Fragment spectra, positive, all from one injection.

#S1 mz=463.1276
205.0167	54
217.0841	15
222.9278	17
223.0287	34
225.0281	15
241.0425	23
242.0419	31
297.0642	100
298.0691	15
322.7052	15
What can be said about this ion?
Tentative formulas, best first: C20H23N4O7S+ 0.13. Retention 3.3 min.

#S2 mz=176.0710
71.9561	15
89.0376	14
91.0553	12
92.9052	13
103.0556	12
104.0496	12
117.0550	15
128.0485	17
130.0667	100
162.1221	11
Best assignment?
Small ions: 104.0496 C7H6N+. Retention 4.0 min.

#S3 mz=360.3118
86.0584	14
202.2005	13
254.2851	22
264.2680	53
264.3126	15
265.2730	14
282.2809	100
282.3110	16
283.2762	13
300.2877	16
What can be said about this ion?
Precursor loses C2H4O2 to 300.2877. Tentative composition C20H42NO4+. Retention 6.9 min.

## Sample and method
Source given for the study: Homo sapiens
Instrument: maXis
Preparation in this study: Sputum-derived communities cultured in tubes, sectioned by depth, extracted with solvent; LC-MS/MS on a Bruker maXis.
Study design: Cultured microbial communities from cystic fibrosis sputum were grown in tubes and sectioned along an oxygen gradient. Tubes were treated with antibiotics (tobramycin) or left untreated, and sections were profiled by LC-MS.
Run details: treatment: untreated; material: sputum culture section
Dataset: 3D WinCF Tubes
Tags: cystic fibrosis
